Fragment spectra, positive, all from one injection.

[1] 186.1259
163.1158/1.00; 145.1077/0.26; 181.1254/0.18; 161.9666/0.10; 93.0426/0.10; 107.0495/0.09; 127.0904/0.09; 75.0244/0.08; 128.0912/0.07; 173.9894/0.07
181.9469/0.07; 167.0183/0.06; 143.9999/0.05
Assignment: Not annotated. tR 3.6 min.

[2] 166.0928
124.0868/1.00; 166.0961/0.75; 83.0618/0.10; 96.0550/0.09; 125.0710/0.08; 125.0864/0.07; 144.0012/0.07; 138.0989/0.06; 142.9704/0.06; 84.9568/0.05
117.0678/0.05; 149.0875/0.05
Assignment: Not annotated. tR 6.4 min.

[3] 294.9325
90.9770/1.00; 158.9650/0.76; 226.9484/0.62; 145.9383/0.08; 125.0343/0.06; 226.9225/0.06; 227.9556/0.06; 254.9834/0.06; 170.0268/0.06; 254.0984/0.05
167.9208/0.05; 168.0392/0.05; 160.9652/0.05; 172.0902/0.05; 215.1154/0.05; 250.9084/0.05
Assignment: Reads as inorganic or metal-containing ion. tR 10.1 min.

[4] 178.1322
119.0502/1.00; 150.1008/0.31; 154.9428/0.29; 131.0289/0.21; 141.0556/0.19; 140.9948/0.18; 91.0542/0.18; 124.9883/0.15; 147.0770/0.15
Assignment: Losses from the precursor: C2H4 to 150.1008. Low-mass fragments fit 91.0542 C7H7+. Often a marker: 91.0542 (benzyl or tropylium); isomers are possible. tR 4.3 min.

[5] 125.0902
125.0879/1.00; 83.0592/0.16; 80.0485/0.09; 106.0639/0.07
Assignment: Likely formula C6H9N3 ([M+H]+, ion C6H10N3+). The selected precursor is its M+1 isotope peak. tR 7.1 min.

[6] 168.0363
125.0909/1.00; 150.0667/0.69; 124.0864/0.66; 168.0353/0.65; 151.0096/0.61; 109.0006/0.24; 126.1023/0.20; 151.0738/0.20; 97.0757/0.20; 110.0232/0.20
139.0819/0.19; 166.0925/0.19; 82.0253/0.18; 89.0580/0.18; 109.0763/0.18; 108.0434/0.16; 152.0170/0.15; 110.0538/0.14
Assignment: Losses from the precursor: NH3 to 151.0096. tR 9.5 min.

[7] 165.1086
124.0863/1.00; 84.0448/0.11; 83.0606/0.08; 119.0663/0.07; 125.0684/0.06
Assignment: No annotation. tR 8.2 min.

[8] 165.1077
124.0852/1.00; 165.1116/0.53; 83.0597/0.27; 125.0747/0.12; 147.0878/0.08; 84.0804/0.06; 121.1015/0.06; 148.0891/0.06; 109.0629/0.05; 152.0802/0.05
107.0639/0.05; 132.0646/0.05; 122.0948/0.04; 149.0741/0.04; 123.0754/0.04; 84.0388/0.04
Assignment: Unknown. tR 10.5 min.

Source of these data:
Mass spectrometer: maXis
Study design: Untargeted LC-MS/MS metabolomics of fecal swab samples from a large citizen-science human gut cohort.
Run type: blank
Dataset: AmericanGut3K dataset
